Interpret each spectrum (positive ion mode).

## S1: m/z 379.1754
379.1768:100[C20H27O7+ (precursor)] 361.1664:78 361.1274:57 343.1547:58[C20H23O5+ (loss of 2 H2O)] 333.1335:39[C18H21O6+ (loss of C2H6O)] 315.1595:63[C19H23O4+ (loss of CH2O2 + H2O)] 315.1228:49[C18H19O5+ (loss of C2H8O2)] 297.1485:41[C19H21O3+ (loss of CH6O4)] 269.1537:37[C18H21O2+ (loss of C2H6O5)] 269.1175:34[C17H17O3+ (loss of C3H10O4)]
Likely formula C20H26O7 ([M+H]+, ion C20H27O7+). Confidence 0.93. Observed at 5.2 min.

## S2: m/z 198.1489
198.1495:23[C11H20NO2+ (precursor)] 156.1101:12 140.0787:14 138.0995:37 137.0960:9[C9H13O+ (loss of C2H7NO)] 100.1121:80[C6H14N+ (loss of C5H6O2)] 99.0441:100[C5H7O2+ (loss of C6H13N)] 96.0889:39 95.0856:24[C7H11+ (loss of C4H9NO2)] 83.0857:7[C6H11+ (loss of C5H9NO2)]
Likely formula C11H19NO2 ([M+H]+, ion C11H20NO2+). Confidence 0.90. Observed at 5.3 min.
Ranked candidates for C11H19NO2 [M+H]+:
- N-cyclohexyl-4-oxopentanamide, CC(=O)CCC(=O)NC1CCCCC1 36%
- none of these 64%

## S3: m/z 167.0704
167.0703:100[C9H11O3+ (precursor)] 149.0962:25 125.0598:32[C7H9O2+ (loss of C2H2O)] 121.1012:27 121.0648:17[C8H9O+ (loss of CH2O2)] 111.0206:20 109.0648:20[C7H9O+ (loss of C2H2O2)] 107.0856:45 93.0700:13[C7H9+ (loss of C2H2O3)] 84.9598:36
Likely formula C9H10O3 ([M+H]+, ion C9H11O3+). Confidence 0.81. Observed at 4.7 min.
Ranked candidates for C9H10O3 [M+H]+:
- 3-phenyllactic acid, O=C(O)C(O)Cc1ccccc1 6%
- 3-[5-(hydroxymethyl)furan-2-yl]-2-methylprop-2-enal, CC(C=O)=Cc1ccc(CO)o1 4%
- none of these 90%

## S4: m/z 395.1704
395.1724:100[C20H27O8+ (precursor)] 377.1613:100 377.1225:49 359.1493:90[C20H23O6+ (loss of 2 H2O)] 349.1282:45[C18H21O7+ (loss of C2H6O)] 331.1547:87[C19H23O5+ (loss of CH2O2 + H2O)] 331.1177:52[C18H19O6+ (loss of C2H8O2)] 313.1436:77[C19H21O4+ (loss of CH6O4)] 285.1486:59[C18H21O3+ (loss of C2H6O5)] 271.1330:46[C17H19O3+ (loss of C3H8O5)]
Likely formula C20H26O8 ([M+H]+, ion C20H27O8+). Likely class: Prenol lipids. Confidence 0.96. Observed at 4.9 min.

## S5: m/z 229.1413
229.1409:100[C10H22NaO4+ (precursor)] 193.1221:4 169.0858:16 135.0802:7 123.1167:4[C9H15+ (loss of CH7NaO4)] 123.0803:8 111.0439:4 109.0647:38[C7H9O+ (loss of C3H13NaO3)] 107.0855:3[C8H11+ (loss of C2H11NaO4)] 81.0700:8[C6H9+ (loss of C4H13NaO4)]
Tentatively Triethylene glycol monobutyl ether, CCCCOCCOCCOCCO or a related isomer (C10H22O4, [M+Na]+). Likely class: Organooxygen compounds. Another ion of the same compound would help confirm this. Confidence 0.66. Observed at 5.3 min.

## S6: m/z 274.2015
257.1385:37 239.1280:50 214.1801:100[C12H24NO2+ (loss of C2H4O2)] 181.0860:51 167.0703:61 123.0804:31 116.0707:63[C5H10NO2+ (loss of C9H18O2)] 109.0649:30[C7H9O+ (loss of C7H19NO3)] 102.0550:37[C4H8NO2+ (loss of C10H20O2)] 97.0649:40[C6H9O+ (loss of C8H19NO3)]
Tentative composition C14H28NO4+. Confidence 0.89. Observed at 5.3 min.
Ranked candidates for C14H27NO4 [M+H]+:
- 3-[2-carboxyethyl(2-ethylhexyl)amino]propanoic acid, CCCCC(CC)CN(CCC(=O)O)CCC(=O)O 10%
- 3-[2-carboxyethyl(octyl)amino]propanoic acid, CCCCCCCCN(CCC(=O)O)CCC(=O)O 5%
- none of these 85%

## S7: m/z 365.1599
365.1603:100[C19H25O7+ (precursor)] 347.1501:77 329.1389:48[C19H21O5+ (loss of 2 H2O)] 319.1550:37[C18H23O5+ (loss of CH2O2)] 301.1436:58[C18H21O4+ (loss of CH2O2 + H2O)] 283.1331:34[C18H19O3+ (loss of CH6O4)] 273.1488:28[C17H21O3+ (loss of C2H4O4)] 259.1332:26[C16H19O3+ (loss of C3H6O4)] 255.1378:32[C17H19O2+ (loss of C2H6O5)] 241.1223:29[C16H17O2+ (loss of C3H8O5)]
Likely formula C19H24O7 ([M+H]+, ion C19H25O7+). Confidence 0.91. Observed at 5.1 min.

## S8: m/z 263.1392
263.1378:100[C14H19N2O3+ (precursor)] 245.1280:3[C14H17N2O2+ (loss of H2O)] 219.1496:4[C13H19N2O+ (loss of CO2)] 204.1021:2[C12H14NO2+ (loss of C2H5NO)] 202.1225:2[C13H16NO+ (loss of CH3NO2)] 152.0706:20[C8H10NO2+ (loss of C6H9NO)] 124.0758:3[C7H10NO+ (loss of C7H9NO2)] 110.0601:6[C6H8NO+ (loss of C8H11NO2)] 96.0808:3[C6H10N+ (loss of C8H9NO3)] 81.0700:2[C6H9+ (loss of C8H10N2O3)]
Tentative composition C14H19N2O3+. This spectrum alone may not be enough to confirm it. Confidence 0.68. Observed at 4.6 min.

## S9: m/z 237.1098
237.1098:100[C11H18NaO4+ (precursor)] 219.1007:6 205.0835:11[C10H14NaO3+ (loss of CH4O)] 191.1064:11 179.1066:8[C11H15O2+ (loss of H3NaO2)] 179.0681:9[C8H12NaO3+ (loss of C3H6O)] 177.0907:8[C11H13O2+ (loss of H5NaO2)] 173.0962:5 149.0963:5[C10H13O+ (loss of CH5NaO3)] 137.0961:5[C9H13O+ (loss of C2H5NaO3)]
Likely formula C11H18O4 ([M+Na]+, ion C11H18NaO4+). A better scan would help confirm this. Confidence 0.72. Observed at 4.8 min.

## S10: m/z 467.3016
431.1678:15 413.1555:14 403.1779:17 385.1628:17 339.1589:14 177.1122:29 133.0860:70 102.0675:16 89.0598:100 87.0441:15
Low-mass fragments fit 133.0860 C6H13O3+, 89.0598 C4H9O2+, 87.0441 C4H7O2+. Possible markers: 133.0860 (polyethylene glycol unit), 89.0598 (polyethylene glycol unit). Formula candidates: C26H43O7+, score 0.18. Observed at 5.4 min.

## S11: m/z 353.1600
353.1606:95[C18H25O7+ (precursor)] 335.1506:100 335.1126:48 317.1389:80[C18H21O5+ (loss of 2 H2O)] 307.1181:42[C16H19O6+ (loss of C2H6O)] 289.1439:84[C17H21O4+ (loss of CH2O2 + H2O)] 289.1074:50[C16H17O5+ (loss of C2H8O2)] 271.1330:67[C17H19O3+ (loss of CH6O4)] 243.1382:50[C16H19O2+ (loss of C2H6O5)] 229.1223:51[C15H17O2+ (loss of C3H8O5)]
Likely formula C18H24O7 ([M+H]+, ion C18H25O7+). Confidence 0.92. Observed at 4.7 min.
Ranked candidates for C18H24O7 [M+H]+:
- CC1C(=O)OC2CC34C5CC(C(C)(C)C)C3C(O)OC4(C(=O)O5)C21O 12%
- CC(O)C1OC(=O)CC2C1CC1OC(=O)C3(C)C(O)C4OC4C2(C)C13 (in silico) 11%
- C=C(C)C1C2OC(=O)C1C1(O)C3OC3C3(CCC(C)(O)O3)C1(C)C2O 4%
- CC(O)C1OC(=O)CC2C3(C)C(O)CCC4(C)C(=O)OC(C43)C3OC132 (in silico) 3%
- none of these 70%

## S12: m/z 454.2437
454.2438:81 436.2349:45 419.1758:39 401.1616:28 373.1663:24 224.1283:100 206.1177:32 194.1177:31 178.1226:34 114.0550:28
Low-mass fragments fit 114.0550 C5H8NO2+. Observed at 5.1 min.

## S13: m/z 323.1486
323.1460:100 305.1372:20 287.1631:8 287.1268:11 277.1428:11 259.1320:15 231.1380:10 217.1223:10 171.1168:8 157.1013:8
Neutral losses: H2O to 305.1372, 2 H2O to 287.1268, CH2O2 to 277.1428, CH2O2 + H2O to 259.1320. Low-mass fragments fit 171.1168 C13H15+, 157.1013 C12H13+. Observed at 5.2 min.

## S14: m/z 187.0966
145.0859:5[C7H13O3+ (loss of C2H2O)] 127.0753:100[C7H11O2+ (loss of C2H4O2)] 114.0550:19 109.0648:17[C7H9O+ (loss of C2H6O3)] 100.0756:17 99.0804:88[C6H11O+ (loss of C3H4O3)] 85.0649:4[C5H9O+ (loss of C4H6O3)] 81.0700:17[C6H9+ (loss of C3H6O4)]
Likely formula C9H14O4 ([M+H]+, ion C9H15O4+). Confidence 0.88. Observed at 4.8 min.

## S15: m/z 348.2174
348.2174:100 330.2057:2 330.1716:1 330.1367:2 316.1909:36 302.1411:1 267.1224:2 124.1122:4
Neutral losses: CH4O to 316.1909. Formula candidates: C20H30NO4+, score 0.94. Top candidate: [M+H]+ of C20H29NO4. Under C20H30NO4+: peaks explained: 330.2057 C20H28NO3+, 316.1909 C19H26NO3+, 124.1122 C8H14N+. Observed at 5.0 min.

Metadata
Source given for the study: environmental samples
Acquired on: Q Exactive
Preparation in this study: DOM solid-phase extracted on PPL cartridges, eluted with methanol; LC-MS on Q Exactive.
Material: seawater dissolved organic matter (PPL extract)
Setting: water depth 900 m
Extract: PPL solid-phase extraction, methanol
Dataset: DOM - Patagonia Fjord
MassIVE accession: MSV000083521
